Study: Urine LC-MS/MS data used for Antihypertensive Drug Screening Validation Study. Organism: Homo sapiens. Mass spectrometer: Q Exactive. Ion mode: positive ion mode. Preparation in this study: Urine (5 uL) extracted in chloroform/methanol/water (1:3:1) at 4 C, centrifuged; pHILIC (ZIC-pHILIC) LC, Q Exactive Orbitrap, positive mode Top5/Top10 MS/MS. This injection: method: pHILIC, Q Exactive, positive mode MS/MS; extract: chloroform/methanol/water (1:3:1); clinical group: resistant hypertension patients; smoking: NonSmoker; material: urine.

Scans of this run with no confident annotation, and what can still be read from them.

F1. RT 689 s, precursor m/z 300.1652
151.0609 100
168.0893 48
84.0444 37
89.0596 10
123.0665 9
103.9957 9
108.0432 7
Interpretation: Fragments with one fitting formula: 123.0665 C5H7N4+, 89.0596 C4H9O2+, 84.0444 C4H6NO+.

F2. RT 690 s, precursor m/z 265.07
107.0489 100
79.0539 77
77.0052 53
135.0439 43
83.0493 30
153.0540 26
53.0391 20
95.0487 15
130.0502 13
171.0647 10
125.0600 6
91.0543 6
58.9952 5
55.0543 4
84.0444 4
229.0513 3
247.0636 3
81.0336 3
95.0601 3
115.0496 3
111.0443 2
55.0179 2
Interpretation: Fragments with one fitting formula: 130.0502 C5H8NO3+, 125.0600 C7H9O2+, 107.0489 C7H7O+, 91.0543 C7H7+, 83.0493 C5H7O+, 79.0539 C6H7+.

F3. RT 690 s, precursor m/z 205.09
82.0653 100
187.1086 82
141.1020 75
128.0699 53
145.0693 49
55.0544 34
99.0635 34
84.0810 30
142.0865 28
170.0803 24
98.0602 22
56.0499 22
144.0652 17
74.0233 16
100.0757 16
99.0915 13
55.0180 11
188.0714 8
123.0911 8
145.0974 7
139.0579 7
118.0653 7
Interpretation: Likely formula C8H13NO5 ([M+H]+, ion C8H14NO5+). What was isolated is the M+1 isotope of that ion. (p = 0.93)

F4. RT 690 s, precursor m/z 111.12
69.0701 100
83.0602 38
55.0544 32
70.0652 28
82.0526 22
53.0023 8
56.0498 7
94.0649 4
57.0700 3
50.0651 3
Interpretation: Not annotated.

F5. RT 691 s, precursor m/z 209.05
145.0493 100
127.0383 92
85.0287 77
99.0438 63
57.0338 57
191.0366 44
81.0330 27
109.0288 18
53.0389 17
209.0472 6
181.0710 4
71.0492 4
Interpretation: Fragments with one fitting formula: 85.0287 C4H5O2+, 57.0338 C3H5O+, 53.0389 C4H5+.

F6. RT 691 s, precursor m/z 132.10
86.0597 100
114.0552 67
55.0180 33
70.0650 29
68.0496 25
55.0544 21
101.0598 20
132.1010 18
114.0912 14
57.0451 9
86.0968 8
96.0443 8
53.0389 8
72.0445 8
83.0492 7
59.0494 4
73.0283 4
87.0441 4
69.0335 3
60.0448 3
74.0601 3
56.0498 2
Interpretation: Fragments with one fitting formula: 114.0912 C6H12NO+, 86.0597 C4H8NO+, 72.0445 C3H6NO+, 70.0650 C4H8N+, 57.0451 C2H5N2+.

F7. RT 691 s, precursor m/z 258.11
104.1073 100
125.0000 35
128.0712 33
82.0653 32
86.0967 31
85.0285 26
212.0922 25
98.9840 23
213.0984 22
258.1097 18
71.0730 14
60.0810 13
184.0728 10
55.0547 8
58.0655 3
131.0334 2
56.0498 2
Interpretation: Fragments with one fitting formula: 104.1073 C5H14NO+, 86.0967 C5H12N+, 85.0285 C4H5O2+, 82.0653 C5H8N+, 60.0810 C3H10N+.

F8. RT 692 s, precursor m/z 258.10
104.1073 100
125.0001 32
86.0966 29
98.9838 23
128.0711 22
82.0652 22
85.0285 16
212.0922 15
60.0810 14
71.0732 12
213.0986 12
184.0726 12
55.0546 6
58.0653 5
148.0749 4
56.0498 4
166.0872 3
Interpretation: Fragments with one fitting formula: 104.1073 C5H14NO+, 86.0966 C5H12N+, 85.0285 C4H5O2+, 82.0652 C5H8N+, 60.0810 C3H10N+, 55.0546 C4H7+.

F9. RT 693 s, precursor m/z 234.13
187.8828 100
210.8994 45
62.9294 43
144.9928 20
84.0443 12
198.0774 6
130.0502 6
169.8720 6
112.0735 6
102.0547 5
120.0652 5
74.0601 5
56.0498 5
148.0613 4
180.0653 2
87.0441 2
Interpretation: Likely inorganic or metal-containing ion. (p = 0.80)

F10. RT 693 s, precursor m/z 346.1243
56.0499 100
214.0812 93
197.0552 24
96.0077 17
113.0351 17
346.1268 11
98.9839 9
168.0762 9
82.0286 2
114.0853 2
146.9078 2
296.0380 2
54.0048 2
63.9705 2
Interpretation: Fragments with one fitting formula: 96.0077 C4H2NO2+, 56.0499 C3H6N+.

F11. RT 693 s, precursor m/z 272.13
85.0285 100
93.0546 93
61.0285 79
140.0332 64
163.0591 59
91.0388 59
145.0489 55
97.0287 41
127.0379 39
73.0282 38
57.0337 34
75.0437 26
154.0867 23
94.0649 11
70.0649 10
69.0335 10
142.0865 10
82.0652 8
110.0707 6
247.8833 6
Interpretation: Fragments with one fitting formula: 154.0867 C8H12NO2+, 142.0865 C7H12NO2+, 97.0287 C5H5O2+, 94.0649 C6H8N+, 93.0546 C3H9O3+, 91.0388 C3H7O3+, 85.0285 C4H5O2+, 82.0652 C5H8N+, 75.0437 C3H7O2+, 73.0282 C3H5O2+, 70.0649 C4H8N+, 69.0335 C4H5O+, 61.0285 C2H5O2+, 57.0337 C3H5O+.

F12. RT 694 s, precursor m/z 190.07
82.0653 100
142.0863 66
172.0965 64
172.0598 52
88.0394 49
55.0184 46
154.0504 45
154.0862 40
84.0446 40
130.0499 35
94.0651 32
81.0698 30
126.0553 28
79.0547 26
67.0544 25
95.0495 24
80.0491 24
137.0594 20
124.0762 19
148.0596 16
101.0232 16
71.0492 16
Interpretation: Fragments with one fitting formula: 142.0863 C7H12NO2+, 130.0499 C5H8NO3+, 126.0553 C6H8NO2+, 101.0232 C4H5O3+, 88.0394 C3H6NO2+, 84.0446 C4H6NO+, 82.0653 C5H8N+, 80.0491 C5H6N+, 71.0492 C4H7O+.

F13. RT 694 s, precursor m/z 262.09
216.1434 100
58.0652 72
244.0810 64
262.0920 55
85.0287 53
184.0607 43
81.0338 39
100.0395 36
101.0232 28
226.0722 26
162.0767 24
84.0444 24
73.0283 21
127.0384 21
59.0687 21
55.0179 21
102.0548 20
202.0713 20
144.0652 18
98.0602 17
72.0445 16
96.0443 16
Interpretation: Fragments with one fitting formula: 144.0652 C6H10NO3+, 102.0548 C4H8NO2+, 100.0395 C4H6NO2+, 98.0602 C5H8NO+, 96.0443 C5H6NO+, 85.0287 C4H5O2+, 84.0444 C4H6NO+, 81.0338 C5H5O+, 73.0283 C3H5O2+, 72.0445 C3H6NO+, 58.0652 C3H8N+, 55.0179 C3H3O+.

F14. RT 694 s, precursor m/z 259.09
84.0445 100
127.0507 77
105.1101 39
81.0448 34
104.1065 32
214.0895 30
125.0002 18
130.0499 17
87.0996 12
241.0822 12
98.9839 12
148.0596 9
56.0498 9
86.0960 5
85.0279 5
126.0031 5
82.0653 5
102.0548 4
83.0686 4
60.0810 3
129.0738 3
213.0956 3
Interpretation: Fragments with one fitting formula: 130.0499 C5H8NO3+, 84.0445 C4H6NO+, 81.0448 C4H5N2+, 56.0498 C3H6N+.

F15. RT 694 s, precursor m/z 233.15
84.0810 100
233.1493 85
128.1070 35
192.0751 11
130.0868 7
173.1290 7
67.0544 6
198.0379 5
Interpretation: Fragments with one fitting formula: 128.1070 C7H14NO+, 84.0810 C5H10N+, 67.0544 C5H7+.

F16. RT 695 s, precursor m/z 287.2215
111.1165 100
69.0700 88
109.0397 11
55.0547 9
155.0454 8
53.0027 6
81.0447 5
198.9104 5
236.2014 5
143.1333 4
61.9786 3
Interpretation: Fragments with one fitting formula: 111.1165 C8H15+, 81.0447 C4H5N2+, 69.0700 C5H9+, 55.0547 C4H7+.

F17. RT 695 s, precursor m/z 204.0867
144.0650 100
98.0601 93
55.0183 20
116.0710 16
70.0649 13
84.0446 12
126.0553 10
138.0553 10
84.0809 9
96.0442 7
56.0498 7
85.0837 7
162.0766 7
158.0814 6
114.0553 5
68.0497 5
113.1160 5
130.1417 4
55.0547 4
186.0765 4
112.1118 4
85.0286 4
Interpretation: Fragments with one fitting formula: 158.0814 C7H12NO3+, 138.0553 C7H8NO2+, 126.0553 C6H8NO2+, 116.0710 C5H10NO2+, 114.0553 C5H8NO2+, 98.0601 C5H8NO+, 96.0442 C5H6NO+, 84.0809 C5H10N+, 84.0446 C4H6NO+, 70.0649 C4H8N+, 68.0497 C4H6N+, 56.0498 C3H6N+, 55.0183 C3H3O+.

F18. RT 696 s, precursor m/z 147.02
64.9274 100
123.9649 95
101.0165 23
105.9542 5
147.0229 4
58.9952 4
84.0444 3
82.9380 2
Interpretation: Likely inorganic or metal-containing ion. (p = 0.80)

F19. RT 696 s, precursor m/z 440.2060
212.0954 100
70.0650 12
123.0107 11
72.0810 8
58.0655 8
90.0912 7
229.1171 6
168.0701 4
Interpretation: Fragments with one fitting formula: 90.0912 C4H12NO+, 72.0810 C4H10N+, 70.0650 C4H8N+, 58.0655 C3H8N+.

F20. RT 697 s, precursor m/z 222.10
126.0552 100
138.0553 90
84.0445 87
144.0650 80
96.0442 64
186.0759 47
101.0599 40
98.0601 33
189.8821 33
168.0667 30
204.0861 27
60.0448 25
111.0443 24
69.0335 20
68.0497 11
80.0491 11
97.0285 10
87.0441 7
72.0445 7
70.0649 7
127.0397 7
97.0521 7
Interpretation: Fragments with one fitting formula: 101.0599 C5H9O2+, 98.0601 C5H8NO+, 87.0441 C4H7O2+, 84.0445 C4H6NO+, 80.0491 C5H6N+, 72.0445 C3H6NO+, 70.0649 C4H8N+, 69.0335 C4H5O+, 68.0497 C4H6N+, 60.0448 C2H6NO+.

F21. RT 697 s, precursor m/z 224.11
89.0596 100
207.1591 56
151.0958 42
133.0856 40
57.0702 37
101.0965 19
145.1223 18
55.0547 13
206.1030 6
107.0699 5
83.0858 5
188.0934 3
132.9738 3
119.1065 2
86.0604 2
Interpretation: Fragments with one fitting formula: 57.0702 C4H9+, 55.0547 C4H7+.

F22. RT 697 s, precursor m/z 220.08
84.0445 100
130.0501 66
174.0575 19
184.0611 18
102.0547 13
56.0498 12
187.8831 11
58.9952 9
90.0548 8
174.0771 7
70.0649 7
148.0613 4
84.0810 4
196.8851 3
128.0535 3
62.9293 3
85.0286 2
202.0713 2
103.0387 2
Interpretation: Fragments with one fitting formula: 130.0501 C5H8NO3+, 102.0547 C4H8NO2+, 90.0548 C3H8NO2+, 84.0445 C4H6NO+, 70.0649 C4H8N+, 56.0498 C3H6N+.
